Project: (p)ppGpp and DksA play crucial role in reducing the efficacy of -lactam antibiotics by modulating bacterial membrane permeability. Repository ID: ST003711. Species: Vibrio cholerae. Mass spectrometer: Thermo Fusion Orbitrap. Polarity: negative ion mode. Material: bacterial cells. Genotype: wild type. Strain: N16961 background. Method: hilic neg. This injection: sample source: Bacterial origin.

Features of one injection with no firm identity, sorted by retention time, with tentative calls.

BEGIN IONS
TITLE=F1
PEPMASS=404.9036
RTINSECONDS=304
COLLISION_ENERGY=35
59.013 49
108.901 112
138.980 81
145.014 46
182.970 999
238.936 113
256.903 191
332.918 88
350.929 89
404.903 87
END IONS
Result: Likely inorganic or metal-containing ion.

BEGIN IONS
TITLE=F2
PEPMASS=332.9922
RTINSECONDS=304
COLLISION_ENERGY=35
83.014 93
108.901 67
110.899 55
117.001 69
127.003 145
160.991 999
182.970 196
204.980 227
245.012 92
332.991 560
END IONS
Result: Ion C11H9O10S-, likely [M-H]- of C11H10O10S; structure open.
Peak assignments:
  332.991: C11H9O10S- precursor
  245.012: C9H9O6S-
  204.980: C6H5O6S-
  160.991: C5H5O4S-
  127.003: C5H3O4-
  117.001: C4H5O2S-
  83.014: C4H3O2-

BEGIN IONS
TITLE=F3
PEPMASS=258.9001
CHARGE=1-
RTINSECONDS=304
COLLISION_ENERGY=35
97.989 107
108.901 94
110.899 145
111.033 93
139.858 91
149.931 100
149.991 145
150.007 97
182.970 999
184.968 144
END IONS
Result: Likely inorganic or metal-containing ion.

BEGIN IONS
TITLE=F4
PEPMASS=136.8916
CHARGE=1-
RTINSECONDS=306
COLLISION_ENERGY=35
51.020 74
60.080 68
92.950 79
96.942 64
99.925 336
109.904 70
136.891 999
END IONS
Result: Likely inorganic or metal-containing ion.

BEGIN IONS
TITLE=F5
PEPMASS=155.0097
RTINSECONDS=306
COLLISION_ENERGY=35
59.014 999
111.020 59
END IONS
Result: Ion C5H3N2O4-, likely [M-H]- of C5H4N2O4; structure open. The spectrum may be mixed.
Ranked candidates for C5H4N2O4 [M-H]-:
  Orotic acid, O=C(O)c1cc(O)nc(O)n1, p=0.15
  not listed, p=0.85
Peak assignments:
  111.020: C4H3N2O2-
  59.014: C2H3O2-

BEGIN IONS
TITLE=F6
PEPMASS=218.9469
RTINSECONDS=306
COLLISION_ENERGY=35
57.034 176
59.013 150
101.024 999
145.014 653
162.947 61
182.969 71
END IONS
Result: No annotation.

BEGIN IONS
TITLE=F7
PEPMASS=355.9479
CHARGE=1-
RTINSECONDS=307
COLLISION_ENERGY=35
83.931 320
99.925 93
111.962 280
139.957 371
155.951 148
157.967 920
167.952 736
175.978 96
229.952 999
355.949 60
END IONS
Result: Likely inorganic or metal-containing ion.

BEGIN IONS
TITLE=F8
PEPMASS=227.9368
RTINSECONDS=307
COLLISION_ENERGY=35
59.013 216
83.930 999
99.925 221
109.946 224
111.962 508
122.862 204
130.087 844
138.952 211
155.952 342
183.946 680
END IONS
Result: Likely inorganic or metal-containing ion. The spectrum may be mixed.

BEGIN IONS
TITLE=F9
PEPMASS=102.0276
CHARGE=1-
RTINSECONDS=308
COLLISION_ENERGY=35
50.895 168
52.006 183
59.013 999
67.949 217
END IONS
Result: Tentative composition C4H5O3-. What was isolated is the M+1 isotope of that ion.

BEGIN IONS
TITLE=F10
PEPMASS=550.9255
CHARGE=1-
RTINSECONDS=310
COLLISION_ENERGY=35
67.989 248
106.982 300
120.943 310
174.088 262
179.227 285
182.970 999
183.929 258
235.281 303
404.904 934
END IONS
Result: Likely inorganic or metal-containing ion.

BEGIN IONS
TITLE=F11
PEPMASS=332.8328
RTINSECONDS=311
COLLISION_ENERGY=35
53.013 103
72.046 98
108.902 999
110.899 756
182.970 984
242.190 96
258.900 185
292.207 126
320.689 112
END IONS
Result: Likely inorganic or metal-containing ion.

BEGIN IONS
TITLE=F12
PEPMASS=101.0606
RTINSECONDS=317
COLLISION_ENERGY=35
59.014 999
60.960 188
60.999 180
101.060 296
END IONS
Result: Ion C5H9O2-, likely [M-H]- of C5H10O2; structure open. A better scan would help confirm this. The spectrum may be mixed.
Peak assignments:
  101.060: C5H9O2- precursor
  59.014: C2H3O2-

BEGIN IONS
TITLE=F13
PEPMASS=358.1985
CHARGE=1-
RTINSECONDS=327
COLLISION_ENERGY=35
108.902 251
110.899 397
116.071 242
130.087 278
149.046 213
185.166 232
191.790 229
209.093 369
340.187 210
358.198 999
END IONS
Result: Tentative composition C16H28N3O6-. A better scan would help confirm this.

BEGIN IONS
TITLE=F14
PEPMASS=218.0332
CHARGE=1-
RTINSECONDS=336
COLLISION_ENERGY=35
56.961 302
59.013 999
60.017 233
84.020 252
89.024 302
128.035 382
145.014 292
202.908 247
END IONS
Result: Not annotated.

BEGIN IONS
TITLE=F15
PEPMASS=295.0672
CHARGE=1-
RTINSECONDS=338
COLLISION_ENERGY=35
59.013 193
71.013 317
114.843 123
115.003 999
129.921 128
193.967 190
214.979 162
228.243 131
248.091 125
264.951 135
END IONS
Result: Tentative composition C10H15O10-. A better scan would help confirm this.
Ranked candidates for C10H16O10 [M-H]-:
  Malic acid-1-O-glucopyranoside, O=C(O)CC(OC1OC(CO)C(O)C(O)C1O)C(=O)O, p=0.27
  O=C(O)CC(O)C(=O)OCC1OC(O)C(O)C(O)C1O, p=0.06
  O=CC(OC(=O)C(O)CC(=O)O)C(O)C(O)C(O)CO, p=0.04
  not listed, p=0.63
Peak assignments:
  115.003: C4H3O4-
  71.013: C3H3O2-
  59.013: C2H3O2-

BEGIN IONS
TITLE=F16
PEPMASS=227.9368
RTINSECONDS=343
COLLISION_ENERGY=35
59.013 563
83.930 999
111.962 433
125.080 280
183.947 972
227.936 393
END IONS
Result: Likely inorganic or metal-containing ion. The spectrum may be mixed.

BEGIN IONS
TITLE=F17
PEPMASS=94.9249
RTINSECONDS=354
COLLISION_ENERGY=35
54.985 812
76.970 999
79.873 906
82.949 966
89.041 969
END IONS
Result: Likely inorganic or metal-containing ion.

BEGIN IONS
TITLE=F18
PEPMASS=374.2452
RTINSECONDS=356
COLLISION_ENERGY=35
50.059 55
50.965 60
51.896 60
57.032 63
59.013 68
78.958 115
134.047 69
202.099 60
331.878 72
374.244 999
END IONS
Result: Tentative composition C21H32N3O3-. This ion alone may not settle the call.

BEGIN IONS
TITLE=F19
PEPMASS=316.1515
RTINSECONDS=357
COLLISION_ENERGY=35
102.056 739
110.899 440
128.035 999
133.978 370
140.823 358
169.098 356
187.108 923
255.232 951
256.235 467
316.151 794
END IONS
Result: Tentative composition C13H22N3O6-. This spectrum alone may not be enough to confirm it. Some main peaks are unassigned, so the spectrum may be mixed.

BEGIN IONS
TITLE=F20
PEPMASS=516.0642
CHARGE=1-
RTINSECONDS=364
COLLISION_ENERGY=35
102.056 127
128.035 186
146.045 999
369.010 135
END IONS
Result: Unassigned.

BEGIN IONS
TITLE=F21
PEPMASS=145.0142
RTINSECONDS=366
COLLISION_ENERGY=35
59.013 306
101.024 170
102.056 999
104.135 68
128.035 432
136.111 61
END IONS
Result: Ion C5H5O5-, likely [M-H]- of C5H6O5; structure open. Some main peaks are unassigned, so the spectrum may be mixed.

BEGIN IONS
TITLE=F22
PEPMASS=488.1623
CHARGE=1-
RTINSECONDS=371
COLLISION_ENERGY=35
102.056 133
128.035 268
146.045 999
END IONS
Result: Candidate ion formulas, none certain: C20H31N3O7PS-, score 0.21.

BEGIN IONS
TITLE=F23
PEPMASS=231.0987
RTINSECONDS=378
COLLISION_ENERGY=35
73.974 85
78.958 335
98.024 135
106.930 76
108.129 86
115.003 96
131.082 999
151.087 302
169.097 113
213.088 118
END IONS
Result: [M-H]- of C9H16N2O5; best candidate, uncertain: N2-Succinyl-ornithine, NCCCC(NC(=O)CCC(=O)O)C(=O)O.
Ranked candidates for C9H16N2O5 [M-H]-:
  N2-Succinyl-ornithine, NCCCC(NC(=O)CCC(=O)O)C(=O)O, p=0.57
  not listed, p=0.43
Peak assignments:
  169.097: C8H13N2O2-
  151.087: C8H11N2O-
  131.082: C5H11N2O2-
  115.003: C4H3O4-
  98.024: C4H4NO2-

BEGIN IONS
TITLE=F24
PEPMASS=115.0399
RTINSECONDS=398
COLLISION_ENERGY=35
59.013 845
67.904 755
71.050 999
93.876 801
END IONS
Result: Tentative composition C5H7O3-. The spectrum may be mixed.
Peak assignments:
  71.050: C4H7O-
  59.013: C2H3O2-

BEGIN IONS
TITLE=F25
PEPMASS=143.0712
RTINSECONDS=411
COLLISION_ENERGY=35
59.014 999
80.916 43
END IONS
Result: Ion C7H11O3-, likely [M-H]- of C7H12O3; structure open. The spectrum may be mixed.
Peak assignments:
  59.014: C2H3O2-

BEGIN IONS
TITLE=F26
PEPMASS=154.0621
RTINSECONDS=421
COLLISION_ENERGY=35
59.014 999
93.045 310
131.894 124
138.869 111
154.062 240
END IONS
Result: Ion C6H8N3O2-, likely [M-H]- of C6H9N3O2; structure open.
Ranked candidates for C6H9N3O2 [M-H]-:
  histidine, NC(Cc1c[nH]cn1)C(=O)O, p=0.26
  not listed, p=0.74
Peak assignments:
  154.062: C6H8N3O2- precursor
  93.045: C5H5N2-
  59.014: C2H3O2-

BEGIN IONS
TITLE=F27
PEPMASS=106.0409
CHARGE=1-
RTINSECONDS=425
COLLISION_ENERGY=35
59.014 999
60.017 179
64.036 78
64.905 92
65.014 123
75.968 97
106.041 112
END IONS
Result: Tentative composition C5H4N3-. May be an in-source fragment. Some main peaks are unassigned, so the spectrum may be mixed.

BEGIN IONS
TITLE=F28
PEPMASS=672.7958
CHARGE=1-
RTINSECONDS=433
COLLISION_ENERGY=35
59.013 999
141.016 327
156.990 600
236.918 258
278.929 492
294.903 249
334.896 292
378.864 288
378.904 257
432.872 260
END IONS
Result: Likely inorganic or metal-containing ion.

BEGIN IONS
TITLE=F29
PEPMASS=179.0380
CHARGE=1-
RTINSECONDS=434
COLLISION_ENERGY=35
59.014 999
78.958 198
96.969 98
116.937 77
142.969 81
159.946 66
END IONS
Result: Candidate ion formulas, none certain: C6H11O4S-, score 0.21.

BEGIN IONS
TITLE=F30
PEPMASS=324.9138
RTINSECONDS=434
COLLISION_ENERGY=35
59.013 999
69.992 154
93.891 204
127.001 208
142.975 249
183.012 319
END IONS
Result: Likely salt cluster ion: C4H8O10PK2-.

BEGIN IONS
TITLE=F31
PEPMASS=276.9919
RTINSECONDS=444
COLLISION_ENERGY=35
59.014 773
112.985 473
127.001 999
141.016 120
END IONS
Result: Likely magnesium adduct ion: MgC15H6O2Cl-.

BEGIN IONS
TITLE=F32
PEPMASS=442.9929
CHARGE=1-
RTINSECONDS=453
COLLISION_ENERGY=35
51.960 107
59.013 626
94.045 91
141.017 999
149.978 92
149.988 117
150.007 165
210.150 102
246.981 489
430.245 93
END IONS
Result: Likely salt cluster ion: C10H16O11Na4K-.

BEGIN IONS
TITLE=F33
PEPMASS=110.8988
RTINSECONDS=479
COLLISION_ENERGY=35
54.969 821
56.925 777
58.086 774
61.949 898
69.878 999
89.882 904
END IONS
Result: Likely inorganic or metal-containing ion. The spectrum may be mixed.

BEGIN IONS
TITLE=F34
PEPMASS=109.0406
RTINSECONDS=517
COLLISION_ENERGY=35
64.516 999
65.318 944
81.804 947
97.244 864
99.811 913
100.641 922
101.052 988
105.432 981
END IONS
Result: Ion formula C5H5N2O-; adduct and structure open. A better scan would help confirm this. Some main peaks are unassigned, so the spectrum may be mixed. The spectrum may be mixed.
